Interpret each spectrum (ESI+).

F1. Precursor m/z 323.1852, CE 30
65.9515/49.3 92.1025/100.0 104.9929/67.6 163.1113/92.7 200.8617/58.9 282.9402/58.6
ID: Ion formula C18H27O5+; adduct and structure open. Another ion of the same compound would help confirm this. Some main peaks are unassigned, so the spectrum may be mixed. The spectrum may be mixed. Observed at 1.1 min.

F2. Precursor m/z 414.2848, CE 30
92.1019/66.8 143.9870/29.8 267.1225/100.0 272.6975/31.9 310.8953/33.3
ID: Ion formula probably C22H40NO6+. Another ion of the same compound would help confirm this. Some main peaks are unassigned, so the spectrum may be mixed. Observed at 1.1 min.

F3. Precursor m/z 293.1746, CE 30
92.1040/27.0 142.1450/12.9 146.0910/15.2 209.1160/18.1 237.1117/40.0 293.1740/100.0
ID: Ion formula probably C17H25O4+. Observed at 1.0 min.

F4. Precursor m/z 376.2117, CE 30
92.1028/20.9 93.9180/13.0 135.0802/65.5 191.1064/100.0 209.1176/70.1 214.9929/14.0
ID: Likely Bisphenol A (2,3-dihydroxypropyl) glycidyl ether, CC(C)(c1ccc(OCC(O)CO)cc1)c1ccc(OCC2CO2)cc1 (C21H26O5, [M+NH4]+). Likely class: Benzene and substituted derivatives. Estimated probability 0.87. Observed at 1.0 min.
Chance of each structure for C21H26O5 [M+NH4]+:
- Bisphenol A (2,3-dihydroxypropyl) glycidyl ether, CC(C)(c1ccc(OCC(O)CO)cc1)c1ccc(OCC2CO2)cc1, p=0.87
- something else, p=0.13
Peaks:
- 209.1176: C12H17O3+ (*C(C)(C)c1ccc(OCC(O)CO)cc1)
- 191.1064: C12H15O2+ (*C(C)(C)c1ccc(OCC2CO2)cc1)
- 135.0802: C9H11O+

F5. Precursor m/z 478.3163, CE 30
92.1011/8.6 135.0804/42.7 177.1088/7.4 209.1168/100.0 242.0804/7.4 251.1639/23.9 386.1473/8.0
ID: Ion formula C27H44NO6+; adduct and structure open. Observed at 1.1 min.

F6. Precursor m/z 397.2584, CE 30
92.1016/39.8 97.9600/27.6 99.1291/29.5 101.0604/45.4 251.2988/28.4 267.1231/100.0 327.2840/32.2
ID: Ion formula probably C22H37O6+. Some main peaks are unassigned, so the spectrum may be mixed. Observed at 1.0 min.

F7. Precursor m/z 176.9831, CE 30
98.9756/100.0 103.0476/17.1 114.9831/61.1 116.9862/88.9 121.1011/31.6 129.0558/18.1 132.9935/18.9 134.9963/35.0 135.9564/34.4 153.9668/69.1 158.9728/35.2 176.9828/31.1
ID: Likely inorganic or metal-containing ion. Estimated probability 0.80. The spectrum may be mixed. Observed at 1.0 min.

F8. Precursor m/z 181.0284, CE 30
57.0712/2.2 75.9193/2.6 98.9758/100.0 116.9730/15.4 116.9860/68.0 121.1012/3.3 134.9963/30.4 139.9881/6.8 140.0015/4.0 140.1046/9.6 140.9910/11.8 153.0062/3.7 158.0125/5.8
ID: Likely inorganic or metal-containing ion. Estimated probability 0.80. Observed at 1.0 min.

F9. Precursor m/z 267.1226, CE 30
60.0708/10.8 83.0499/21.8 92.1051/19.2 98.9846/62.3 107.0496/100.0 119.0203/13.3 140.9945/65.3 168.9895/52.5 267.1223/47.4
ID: Ion formula probably C14H19O5+. May be an in-source fragment. Some main peaks are unassigned, so the spectrum may be mixed. Observed at 1.1 min.

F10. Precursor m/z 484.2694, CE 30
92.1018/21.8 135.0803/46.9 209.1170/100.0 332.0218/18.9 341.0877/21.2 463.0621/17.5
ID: Ion formula probably C28H38NO6+. Another ion of the same compound would help confirm this. Estimated probability 0.81. Observed at 1.0 min.
Peaks:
- 209.1170: C12H17O3+
- 135.0803: C9H11O+

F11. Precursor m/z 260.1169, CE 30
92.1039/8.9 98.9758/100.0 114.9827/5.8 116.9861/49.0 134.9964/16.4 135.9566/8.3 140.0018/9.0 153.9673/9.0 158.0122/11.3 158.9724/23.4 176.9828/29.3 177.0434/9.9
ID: Probably not a sample metabolite as such: calcium adduct ion, CaC10H22NO4+. Estimated probability 0.93. Observed at 1.1 min.

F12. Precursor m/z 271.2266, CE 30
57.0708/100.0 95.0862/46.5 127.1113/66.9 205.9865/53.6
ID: Ion formula probably C16H31O3+. Estimated probability 0.90. Observed at 1.0 min.
Chance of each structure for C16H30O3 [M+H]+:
- Octanoic anhydride, CCCCCCCC(=O)OC(=O)CCCCCCC, p=0.29
- 2-propylpentanoyl 2-propylpentanoate, CCCC(CCC)C(=O)OC(=O)C(CCC)CCC, p=0.04
- (3-hydroxycyclohexyl)methyl 2,5,5-trimethylhexanoate, CC(CCC(C)(C)C)C(=O)OCC1CCCC(O)C1, p=0.03
- something else, p=0.64
Peaks:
- 127.1113: C8H15O+
- 95.0862: C7H11+
- 57.0708: C4H9+

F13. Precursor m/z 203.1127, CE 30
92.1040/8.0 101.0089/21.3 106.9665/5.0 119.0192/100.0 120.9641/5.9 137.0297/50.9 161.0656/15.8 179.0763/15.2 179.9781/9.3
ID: Probably not a sample metabolite as such: magnesium adduct ion, MgC8H19O4+. Estimated probability 0.80. Observed at 1.0 min.

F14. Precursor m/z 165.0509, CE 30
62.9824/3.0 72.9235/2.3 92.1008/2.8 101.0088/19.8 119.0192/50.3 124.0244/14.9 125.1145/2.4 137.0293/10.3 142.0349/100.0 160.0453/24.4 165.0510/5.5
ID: Probably not a sample metabolite as such: magnesium adduct ion, MgC6H9N2O2+. Estimated probability 0.94. Observed at 1.0 min.

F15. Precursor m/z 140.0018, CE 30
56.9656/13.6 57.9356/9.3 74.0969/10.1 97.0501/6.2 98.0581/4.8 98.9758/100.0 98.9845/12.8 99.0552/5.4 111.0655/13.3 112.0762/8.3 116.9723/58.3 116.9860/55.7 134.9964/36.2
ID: Likely inorganic or metal-containing ion. This scan alone may not settle the call. Estimated probability 0.78. The spectrum may be mixed. Observed at 1.0 min.

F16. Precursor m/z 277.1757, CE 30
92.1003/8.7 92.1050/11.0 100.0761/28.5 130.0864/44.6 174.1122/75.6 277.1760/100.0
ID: Ion formula probably C12H25N2O5+. Estimated probability 0.81. Observed at 1.1 min.
Peaks:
- 277.1760: C12H25N2O5+ (precursor)
- 174.1122: C8H16NO3+
- 130.0864: C6H12NO2+
- 100.0761: C5H10NO+

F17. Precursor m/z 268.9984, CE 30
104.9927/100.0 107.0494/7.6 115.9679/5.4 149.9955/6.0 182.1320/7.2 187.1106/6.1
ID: Probably not a sample metabolite as such: salt cluster ion, C6H9O6Na4+. This scan alone may not settle the call. Estimated probability 0.95. Observed at 1.1 min.

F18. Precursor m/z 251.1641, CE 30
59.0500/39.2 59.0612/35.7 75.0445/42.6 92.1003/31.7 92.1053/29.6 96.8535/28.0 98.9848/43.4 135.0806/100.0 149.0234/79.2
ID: Ion formula C15H23O3+; adduct and structure open. Some main peaks are unassigned, so the spectrum may be mixed. The spectrum may be mixed. Observed at 1.1 min.

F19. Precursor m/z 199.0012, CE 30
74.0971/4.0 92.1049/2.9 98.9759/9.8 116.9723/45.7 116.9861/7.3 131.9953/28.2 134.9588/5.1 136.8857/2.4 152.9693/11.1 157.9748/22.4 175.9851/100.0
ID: Likely inorganic or metal-containing ion. Estimated probability 0.80. Observed at 1.1 min.

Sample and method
Organism: Homo sapiens
MS platform: Thermo Q Exactive Orbitrap
Extract: MeOH:MeCN:H2O (5:3:2)
Material: cultured CD34+-derived reticulocytes
Method: lipidomics, positive mode
Dataset: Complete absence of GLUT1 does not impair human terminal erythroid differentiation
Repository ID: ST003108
